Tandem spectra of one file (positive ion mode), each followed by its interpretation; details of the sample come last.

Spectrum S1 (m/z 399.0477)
m/z=263.0576 y=0.01
m/z=299.0997 y=0.02 id=C14H16N2NaO4+ (loss of CH2Cl2O)
m/z=303.0285 y=0.03 id=C12H13Cl2N2O3+ (loss of C3H5NaO2)
m/z=339.0265 y=0.47 id=C13H14Cl2N2NaO3+ (loss of C2H4O2)
m/z=340.0297 y=0.05
m/z=399.0475 y=1.00 id=C15H18Cl2N2NaO5+ precursor
Identity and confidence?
Likely formula C15H18Cl2N2O5 ([M+Na]+, ion C15H18Cl2N2NaO5+). Another ion of the same compound would help confirm this. Estimated probability 0.72. Observed at 3.3 min.

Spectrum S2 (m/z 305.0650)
m/z=113.0595 y=1.00
m/z=114.0629 y=0.09
m/z=129.0697 y=0.05 id=C10H9+
m/z=229.0492 y=0.39 id=C13H9O4+ (loss of C2H4O3)
m/z=241.0494 y=0.04 id=C14H9O4+ (loss of CH2O2 + H2O)
m/z=243.0644 y=0.09 id=C14H11O4+ (loss of CH2O3)
m/z=259.0593 y=0.04 id=C14H11O5+ (loss of CH2O2)
m/z=260.0910 y=0.10
m/z=261.0750 y=0.58 id=C14H13O5+ (loss of CO2)
m/z=262.0782 y=0.05
m/z=287.0547 y=0.18 id=C15H11O6+ (loss of H2O)
m/z=287.1642 y=0.06
m/z=288.1954 y=0.07
m/z=305.0648 y=0.05 id=C15H13O7+ precursor
Best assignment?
Likely formula C15H12O7 ([M+H]+, ion C15H13O7+). Estimated probability 0.95. Observed at 3.4 min.

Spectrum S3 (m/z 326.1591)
m/z=95.0853 y=0.13 id=C7H11+
m/z=109.0647 y=0.12 id=C7H9O+
m/z=111.0802 y=0.13 id=C7H11O+
m/z=137.0596 y=0.19 id=C8H9O2+
m/z=137.0958 y=0.23 id=C9H13O+
m/z=155.1063 y=0.24 id=C9H15O2+
m/z=156.1380 y=0.43 id=C9H18NO+
m/z=168.1015 y=0.22 id=C9H14NO2+
m/z=183.0649 y=0.85 id=C9H11O4+
m/z=253.1547 y=0.17
m/z=281.1022 y=0.37 id=C14H17O6+ (loss of C2H7N)
m/z=281.1503 y=1.00
m/z=299.1594 y=0.45
m/z=309.1443 y=0.26
Which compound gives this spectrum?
Tentative composition C16H24NO6+. A better scan would help confirm this. Estimated probability 0.89. Observed at 3.3 min.

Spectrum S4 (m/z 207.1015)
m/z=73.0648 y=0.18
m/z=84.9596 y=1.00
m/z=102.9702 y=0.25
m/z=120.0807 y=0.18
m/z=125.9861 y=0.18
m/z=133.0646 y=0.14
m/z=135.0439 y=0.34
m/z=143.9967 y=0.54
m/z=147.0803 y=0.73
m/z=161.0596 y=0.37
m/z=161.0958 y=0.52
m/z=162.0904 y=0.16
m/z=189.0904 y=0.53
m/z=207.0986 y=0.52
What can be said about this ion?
Precursor loses H2O to 189.0904, CH2O2 to 161.0958, C2H6O to 161.0596, C2H4O2 to 147.0803. Fragments with one fitting formula: 73.0648 C4H9O+. No confident formula. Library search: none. Observed at 3.2 min.

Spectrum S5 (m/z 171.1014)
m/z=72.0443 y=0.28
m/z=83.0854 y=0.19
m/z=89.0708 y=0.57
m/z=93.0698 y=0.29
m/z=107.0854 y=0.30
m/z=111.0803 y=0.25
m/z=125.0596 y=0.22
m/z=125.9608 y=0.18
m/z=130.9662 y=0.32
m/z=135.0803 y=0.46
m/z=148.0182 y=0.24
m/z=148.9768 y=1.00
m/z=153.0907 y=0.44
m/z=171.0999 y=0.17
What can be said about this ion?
Likely formula C9H14O3 ([M+H]+, ion C9H15O3+). Observed at 3.2 min.

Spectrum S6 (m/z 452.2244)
m/z=84.0807 y=0.64 id=C5H10N+
m/z=110.0962 y=0.05 id=C7H12N+
m/z=123.1166 y=0.22 id=C9H15+
m/z=166.1588 y=0.35 id=C11H20N+
m/z=298.2007 y=1.00 id=C16H28NO4+
m/z=299.2041 y=0.10
m/z=452.2232 y=0.22 id=C21H35NNaO8+ precursor
Annotation?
[M+Na]+ of C21H35NO8; best candidate, uncertain: COC(=O)CCC(=O)OCCN1C(C)(C)CC(OC(=O)CCC(=O)OC)CC1(C)C. Estimated probability 0.52. Observed at 3.4 min.
Structure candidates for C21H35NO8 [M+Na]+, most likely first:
- COC(=O)CCC(=O)OCCN1C(C)(C)CC(OC(=O)CCC(=O)OC)CC1(C)C (52%)
- none of these (48%)

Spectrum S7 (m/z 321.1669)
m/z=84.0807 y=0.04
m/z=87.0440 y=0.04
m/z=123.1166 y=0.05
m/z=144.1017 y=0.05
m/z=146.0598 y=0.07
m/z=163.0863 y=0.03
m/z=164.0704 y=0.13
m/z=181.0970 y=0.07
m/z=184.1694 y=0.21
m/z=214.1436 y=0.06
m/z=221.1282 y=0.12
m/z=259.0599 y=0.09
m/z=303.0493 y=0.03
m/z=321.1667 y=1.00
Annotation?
Fragments with one fitting formula: 144.1017 C7H14NO2+, 123.1166 C9H15+, 87.0440 C4H7O2+, 84.0807 C5H10N+. Commonly read as 84.0807 (lysine or pipecolate immonium), though other structures fit. No confident formula. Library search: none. Observed at 3.2 min.

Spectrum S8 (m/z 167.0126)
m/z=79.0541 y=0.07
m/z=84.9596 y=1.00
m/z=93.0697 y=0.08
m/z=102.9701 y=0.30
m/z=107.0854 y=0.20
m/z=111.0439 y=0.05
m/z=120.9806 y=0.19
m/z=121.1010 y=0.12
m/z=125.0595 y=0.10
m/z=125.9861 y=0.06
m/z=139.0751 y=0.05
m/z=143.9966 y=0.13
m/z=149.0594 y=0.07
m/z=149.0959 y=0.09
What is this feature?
Likely inorganic or metal-containing ion. A better scan would help confirm this. Estimated probability 0.78. Observed at 3.3 min.

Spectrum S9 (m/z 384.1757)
m/z=179.0811 y=0.16 id=C9H11N2O2+
m/z=193.0832 y=0.06
m/z=195.0988 y=0.58
m/z=196.1023 y=0.08
m/z=221.0917 y=0.40 id=C11H13N2O3+
m/z=223.1074 y=0.10 id=C11H15N2O3+
m/z=239.1022 y=1.00 id=C11H15N2O4+
m/z=240.1054 y=0.07
m/z=292.0962 y=0.07
m/z=320.0911 y=0.10
m/z=347.1822 y=0.17
m/z=365.1924 y=0.07
m/z=366.1621 y=0.22
m/z=384.1740 y=0.30 id=C17H26N3O7+ precursor
Identity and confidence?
Tentative composition C17H26N3O7+. Another ion of the same compound would help confirm this. Estimated probability 0.64. Observed at 3.3 min.

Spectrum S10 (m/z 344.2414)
m/z=72.0808 y=0.05 id=C4H10N+
m/z=86.0963 y=0.13 id=C5H12N+
m/z=101.0232 y=0.06 id=C4H5O3+
m/z=102.0913 y=0.06 id=C5H12NO+
m/z=145.0494 y=0.07 id=C6H9O4+
m/z=156.1381 y=0.29 id=C9H18NO+
m/z=185.1644 y=0.09
m/z=204.1229 y=0.13 id=C9H18NO4+
m/z=213.1592 y=0.05
m/z=244.1541 y=0.56 id=C12H22NO4+
m/z=285.0189 y=0.07
m/z=299.1122 y=0.06
m/z=303.0834 y=0.10
m/z=344.2426 y=1.00 id=C18H34NO5+ precursor
What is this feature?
Likely formula C18H33NO5 ([M+H]+, ion C18H34NO5+). Likely class: Fatty Acyls. A better scan would help confirm this. Estimated probability 0.85. Observed at 3.2 min.

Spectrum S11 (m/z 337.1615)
m/z=167.0676 y=0.03 id=C7H12NaO3+
m/z=193.0832 y=0.13 id=C9H14NaO3+
m/z=240.9662 y=0.02
m/z=259.0594 y=0.02
m/z=301.1408 y=0.01
m/z=319.1510 y=0.27 id=C16H24NaO5+ (loss of H2O)
m/z=320.1536 y=0.03
m/z=337.1613 y=1.00 id=C16H26NaO6+ precursor
Best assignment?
Tentative composition C16H26NaO6+. Estimated probability 0.88. Observed at 3.4 min.

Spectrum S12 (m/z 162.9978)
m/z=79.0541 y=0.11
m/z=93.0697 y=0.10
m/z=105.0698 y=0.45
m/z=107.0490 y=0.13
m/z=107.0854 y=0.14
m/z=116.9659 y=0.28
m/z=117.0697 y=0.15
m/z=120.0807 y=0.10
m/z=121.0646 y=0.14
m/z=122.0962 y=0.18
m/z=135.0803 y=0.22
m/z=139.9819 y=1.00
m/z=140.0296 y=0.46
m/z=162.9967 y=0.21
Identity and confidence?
Likely inorganic or metal-containing ion. A better scan would help confirm this. Estimated probability 0.78. Observed at 3.4 min.

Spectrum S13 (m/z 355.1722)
m/z=74.0963 y=0.18
m/z=81.0697 y=0.04 id=C6H9+
m/z=95.0855 y=0.04 id=C7H11+
m/z=161.0594 y=0.04 id=C10H9O2+
m/z=167.0676 y=0.23 id=C7H12NaO3+
m/z=193.0835 y=0.13 id=C9H14NaO3+
m/z=211.0933 y=0.07 id=C9H16NaO4+
m/z=217.0855 y=0.04 id=C13H13O3+
m/z=233.0804 y=0.03
m/z=249.0384 y=0.05
m/z=259.0599 y=0.04
m/z=319.1508 y=0.15
m/z=337.1611 y=0.08 id=C16H26NaO6+ (loss of H2O)
m/z=355.1716 y=1.00 id=C16H28NaO7+ precursor
What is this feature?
Tentative composition C16H28NaO7+. This spectrum alone may not be enough to confirm it. Estimated probability 0.54. Observed at 3.2 min.

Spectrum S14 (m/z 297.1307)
m/z=59.0493 y=0.13 id=C3H7O+
m/z=71.0856 y=0.09 id=C5H11+
m/z=81.0698 y=0.12 id=C6H9+
m/z=95.0854 y=0.13 id=C7H11+
m/z=99.0803 y=0.11 id=C6H11O+
m/z=133.0646 y=0.07 id=C9H9O+
m/z=183.0650 y=0.14 id=C9H11O4+
m/z=205.1335 y=0.13
m/z=233.1288 y=0.17
m/z=256.2637 y=0.07
m/z=279.1196 y=1.00 id=C13H20NaO5+ (loss of H2O)
m/z=279.2310 y=0.13
m/z=280.1245 y=0.07
m/z=297.1297 y=0.55 id=C13H22NaO6+ precursor
Identity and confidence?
Tentative composition C13H22NaO6+. Another ion of the same compound would help confirm this. Estimated probability 0.89. Observed at 3.2 min.

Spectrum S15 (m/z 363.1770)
m/z=86.0588 y=0.06
m/z=163.0723 y=0.30 id=C8H12NaO2+
m/z=177.0879 y=0.22 id=C9H14NaO2+
m/z=193.0831 y=0.04 id=C9H14NaO3+
m/z=207.0985 y=0.23 id=C10H16NaO3+
m/z=225.1093 y=0.03
m/z=239.1246 y=0.06 id=C11H20NaO4+
m/z=269.1349 y=0.08 id=C12H22NaO5+ (loss of C6H6O)
m/z=321.1302 y=0.16 id=C15H22NaO6+ (loss of C3H6)
m/z=322.1348 y=0.05
m/z=326.2324 y=0.04
m/z=345.1664 y=0.83 id=C18H26NaO5+ (loss of H2O)
m/z=346.1702 y=0.11
m/z=363.1773 y=1.00 id=C18H28NaO6+ precursor
Best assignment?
Likely formula C18H28O6 ([M+Na]+, ion C18H28NaO6+). Estimated probability 0.75. Observed at 3.4 min.

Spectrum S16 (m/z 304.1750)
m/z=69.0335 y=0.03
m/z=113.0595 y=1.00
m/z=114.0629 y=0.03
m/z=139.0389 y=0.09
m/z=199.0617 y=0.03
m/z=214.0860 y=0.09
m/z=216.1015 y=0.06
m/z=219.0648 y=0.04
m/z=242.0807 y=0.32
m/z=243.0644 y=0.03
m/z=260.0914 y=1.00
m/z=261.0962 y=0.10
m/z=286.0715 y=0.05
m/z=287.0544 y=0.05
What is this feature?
Tentative composition C14H26NO6+. Much of the strong signal is not assigned to this ion. Observed at 3.3 min.

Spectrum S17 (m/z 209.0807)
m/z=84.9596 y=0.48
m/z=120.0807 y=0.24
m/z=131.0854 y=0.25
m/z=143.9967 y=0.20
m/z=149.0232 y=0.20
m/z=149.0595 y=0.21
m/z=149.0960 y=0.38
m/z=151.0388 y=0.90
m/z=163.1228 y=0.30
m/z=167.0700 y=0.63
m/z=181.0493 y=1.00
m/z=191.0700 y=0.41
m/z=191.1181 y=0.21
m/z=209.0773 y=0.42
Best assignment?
Precursor loses H2O to 191.0700, C2H4 to 181.0493, C2H2O to 167.0700, C2H4O2 to 149.0595. Formula candidates: C11H13O4+ (57% of fragment height). Assuming C11H13O4+: fragment formulas: 191.0700 C11H11O3+, 181.0493 C9H9O4+, 167.0700 C9H11O3+, 151.0388 C8H7O3+, 149.0595 C9H9O2+, 149.0232 C8H5O3+, 131.0854 C10H11+. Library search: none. Observed at 3.2 min.

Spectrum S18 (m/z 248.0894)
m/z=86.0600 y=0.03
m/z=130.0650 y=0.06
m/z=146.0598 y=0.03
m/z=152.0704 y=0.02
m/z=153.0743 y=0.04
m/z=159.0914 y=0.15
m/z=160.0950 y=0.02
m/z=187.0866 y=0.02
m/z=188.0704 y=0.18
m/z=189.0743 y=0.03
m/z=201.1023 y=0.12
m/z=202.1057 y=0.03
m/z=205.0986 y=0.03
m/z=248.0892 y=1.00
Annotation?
Tentative composition C11H15NNaO4+. A better scan would help confirm this. Observed at 3.1 min.

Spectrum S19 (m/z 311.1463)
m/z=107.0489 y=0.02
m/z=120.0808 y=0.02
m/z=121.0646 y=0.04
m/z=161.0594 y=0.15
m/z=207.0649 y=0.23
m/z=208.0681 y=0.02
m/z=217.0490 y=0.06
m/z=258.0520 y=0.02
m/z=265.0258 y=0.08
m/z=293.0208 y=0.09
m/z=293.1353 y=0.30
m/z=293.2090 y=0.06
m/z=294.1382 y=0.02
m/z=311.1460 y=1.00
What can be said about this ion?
Precursor loses H2O to 293.1353. Fragments with one fitting formula: 121.0646 C8H9O+, 120.0808 C8H10N+, 107.0489 C7H7O+. No confident formula. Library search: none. Observed at 3.2 min.

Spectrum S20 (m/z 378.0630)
m/z=246.0577 y=0.08 id=C13H12NO2S+
m/z=270.0757 y=0.20 id=C15H12NO4+
m/z=271.0832 y=0.24 id=C15H13NO4+•
m/z=274.0527 y=0.72 id=C14H12NO3S+
m/z=275.0573 y=0.11
m/z=292.0635 y=0.17 id=C14H14NO4S+ (loss of C3H2O3)
m/z=296.0907 y=0.08 id=C17H14NO4+ (loss of H2O3S)
m/z=298.0703 y=0.40 id=C16H12NO5+ (loss of CH4O2S)
m/z=300.0318 y=0.63 id=C15H10NO4S+ (loss of C2H6O3)
m/z=301.0350 y=0.06
m/z=318.0422 y=1.00 id=C15H12NO5S+ (loss of C2H4O2)
m/z=319.0448 y=0.09
m/z=360.0512 y=0.06
m/z=378.0613 y=0.14 id=C17H16NO7S+ precursor
Which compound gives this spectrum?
Tentative composition C17H16NO7S+. Estimated probability 0.56. Observed at 3.4 min.

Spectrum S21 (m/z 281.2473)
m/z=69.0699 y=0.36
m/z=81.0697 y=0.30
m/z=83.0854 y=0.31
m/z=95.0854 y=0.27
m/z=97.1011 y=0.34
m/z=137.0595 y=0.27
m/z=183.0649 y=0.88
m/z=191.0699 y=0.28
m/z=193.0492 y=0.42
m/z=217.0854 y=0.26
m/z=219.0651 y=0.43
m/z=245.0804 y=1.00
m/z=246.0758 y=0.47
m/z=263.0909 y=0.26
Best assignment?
Composition C18H33O2+; not identified further. A better scan would help confirm this. Observed at 3.3 min.

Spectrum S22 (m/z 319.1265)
m/z=130.0649 y=0.15 id=C9H8N+
m/z=132.0806 y=0.24 id=C9H10N+
m/z=144.0806 y=0.31 id=C10H10N+
m/z=159.0914 y=0.77 id=C10H11N2+
m/z=170.0596 y=0.15 id=C11H8NO+
m/z=188.0315 y=0.14 id=C8H7NNaO3+
m/z=206.0422 y=0.38 id=C8H9NNaO4+
m/z=242.0888 y=0.12 id=C10H14N2O5+•
m/z=272.0799 y=0.34
m/z=300.0940 y=0.18
m/z=301.1173 y=0.12
m/z=301.1537 y=0.42
m/z=302.1565 y=0.12
m/z=319.1252 y=1.00 id=C14H20N2NaO5+ precursor
Annotation?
Likely formula C14H20N2O5 ([M+Na]+, ion C14H20N2NaO5+). A better scan would help confirm this. Estimated probability 0.72. Observed at 3.3 min.

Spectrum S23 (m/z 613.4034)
m/z=81.0698 y=0.05 id=C6H9+
m/z=84.0807 y=0.15 id=C5H10N+
m/z=116.1068 y=1.00 id=C6H14NO+
m/z=123.1166 y=0.14 id=C9H15+
m/z=142.1224 y=0.05 id=C8H16NO+
m/z=159.0649 y=0.03
m/z=198.1850 y=0.03
m/z=216.1227 y=0.15 id=C10H18NO4+
m/z=298.2007 y=0.08 id=C16H28NO4+
m/z=613.4039 y=0.26 id=C32H57N2O9+ precursor
What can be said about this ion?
Tentative composition C32H57N2O9+. Estimated probability 0.78. Observed at 3.2 min.

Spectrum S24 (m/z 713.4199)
m/z=81.0697 y=0.08 id=C6H9+
m/z=84.0806 y=0.22 id=C5H10N+
m/z=102.0911 y=0.06 id=C5H12NO+
m/z=115.0387 y=0.07 id=C5H7O3+
m/z=123.1166 y=0.26 id=C9H15+
m/z=159.0648 y=0.19 id=C7H11O4+
m/z=166.1587 y=0.07 id=C11H20N+
m/z=202.1070 y=0.06 id=C9H16NO4+
m/z=216.1226 y=1.00 id=C10H18NO4+
m/z=217.1260 y=0.06
m/z=242.1382 y=0.06 id=C12H20NO4+
m/z=298.2006 y=0.26 id=C16H28NO4+
m/z=499.3004 y=0.09 id=C25H43N2O8+
m/z=713.4194 y=0.22 id=C36H61N2O12+ precursor
Annotation?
Tentative composition C36H61N2O12+. Estimated probability 0.67. Observed at 3.5 min.

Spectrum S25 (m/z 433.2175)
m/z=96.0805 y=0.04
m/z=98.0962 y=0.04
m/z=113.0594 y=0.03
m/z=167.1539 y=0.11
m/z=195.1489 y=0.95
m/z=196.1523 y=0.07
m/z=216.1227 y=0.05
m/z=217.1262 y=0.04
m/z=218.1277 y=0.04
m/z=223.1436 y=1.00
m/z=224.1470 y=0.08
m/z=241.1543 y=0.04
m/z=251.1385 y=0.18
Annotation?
Fragments with one fitting formula: 167.1539 C10H19N2+. Formula candidates: C20H37N2O4S2+ (85% of fragment height). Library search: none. Observed at 3.4 min.

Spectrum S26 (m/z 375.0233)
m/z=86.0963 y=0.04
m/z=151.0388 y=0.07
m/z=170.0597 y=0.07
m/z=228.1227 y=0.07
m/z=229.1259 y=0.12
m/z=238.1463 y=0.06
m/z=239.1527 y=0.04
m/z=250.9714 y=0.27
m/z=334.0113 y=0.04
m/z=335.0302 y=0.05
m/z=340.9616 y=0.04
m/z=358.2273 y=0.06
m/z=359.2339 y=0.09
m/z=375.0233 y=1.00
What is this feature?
Fragments with one fitting formula: 86.0963 C5H12N+. Commonly read as 86.0963 (leucine or isoleucine immonium), though other structures fit. No confident formula. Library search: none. Observed at 3.5 min.

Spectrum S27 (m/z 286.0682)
m/z=70.0652 y=0.02 id=C4H8N+
m/z=113.0595 y=0.19 id=C6H9O2+
m/z=130.0649 y=0.05 id=C9H8N+
m/z=131.0685 y=0.05
m/z=135.0792 y=0.02 id=C9H11O+
m/z=186.0218 y=0.09
m/z=219.0649 y=0.08 id=C12H11O4+ (loss of CH2NNaO)
m/z=231.1375 y=0.03
m/z=240.0684 y=0.08
m/z=245.0439 y=0.04 id=C13H9O5+ (loss of H4NNa)
m/z=267.1126 y=0.05
m/z=268.0952 y=0.11
m/z=269.0196 y=0.03
m/z=286.0684 y=1.00 id=C13H13NNaO5+ precursor
Annotation?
Tentative composition C13H13NNaO5+. Another ion of the same compound would help confirm this. Estimated probability 0.82. Observed at 3.3 min.

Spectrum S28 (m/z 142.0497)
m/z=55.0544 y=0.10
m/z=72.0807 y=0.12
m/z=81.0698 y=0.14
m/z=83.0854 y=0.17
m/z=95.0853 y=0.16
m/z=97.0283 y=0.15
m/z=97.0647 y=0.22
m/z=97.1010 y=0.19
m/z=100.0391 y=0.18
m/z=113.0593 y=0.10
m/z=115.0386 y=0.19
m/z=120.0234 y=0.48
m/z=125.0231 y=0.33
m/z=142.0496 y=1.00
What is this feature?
Composition C6H8NO3+; not identified further. A better scan would help confirm this. Observed at 3.4 min.

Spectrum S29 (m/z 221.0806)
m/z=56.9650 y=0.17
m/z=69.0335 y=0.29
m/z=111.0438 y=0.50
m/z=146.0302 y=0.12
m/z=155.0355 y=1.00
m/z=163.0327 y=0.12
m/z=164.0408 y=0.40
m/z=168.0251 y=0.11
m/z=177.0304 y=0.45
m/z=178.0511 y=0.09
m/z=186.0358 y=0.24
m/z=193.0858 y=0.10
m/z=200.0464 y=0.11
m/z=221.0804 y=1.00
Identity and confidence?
Composition C12H13O4+; not identified further. A better scan would help confirm this. Much of the strong signal is not assigned to this ion. Observed at 3.5 min.

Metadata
Source: Alternaria
MS platform: Q Exactive
Time: 3 weeks
Material: fungal culture extract
Extract: ethyl acetate
Method: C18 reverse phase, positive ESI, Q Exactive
Dataset: Chemical and Genetic Fungal Diversity
Tags: LCMS, ALTERNARIA
MassIVE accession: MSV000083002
